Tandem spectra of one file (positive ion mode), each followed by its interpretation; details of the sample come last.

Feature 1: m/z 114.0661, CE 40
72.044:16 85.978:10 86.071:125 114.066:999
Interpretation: Ion C4H8N3O+, likely [M+H]+ of C4H7N3O; structure open. It comes off at 3.0 min.
Candidates for C4H7N3O [M+H]+, with the chance of each: Creatinine, CN1CC(=O)NC1=N: 0.27; none of these: 0.73
Peaks: 72.044 = C3H6NO+ (CH2N2 lost); 86.071 = C3H8N3+ (CO lost); 114.066 = C4H8N3O+ (precursor)

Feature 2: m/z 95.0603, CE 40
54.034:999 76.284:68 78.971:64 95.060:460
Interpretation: The ion is C5H7N2+. This scan alone may not settle the call. It comes off at 3.1 min.
Peaks: 54.034 = C3H4N+ (C2H3N lost); 95.060 = C5H7N2+ (precursor)

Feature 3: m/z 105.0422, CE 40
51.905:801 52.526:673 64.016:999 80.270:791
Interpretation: The ion is C4H6N2Na+. This ion alone may not settle the call. Much of the strong signal is not assigned to this ion. It comes off at 3.1 min.

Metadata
Source: Mus musculus
Mass spectrometer: Thermo Q Exactive Orbitrap
This injection: treatment: vehicle (saline, oral gavage); material: tumor interstitial fluid (pancreatic ductal adenocarcinoma); time: 2 hours after treatment; chromatography: HILIC; XBridge Amide (100 x 4.6mm,3.5um)
Project: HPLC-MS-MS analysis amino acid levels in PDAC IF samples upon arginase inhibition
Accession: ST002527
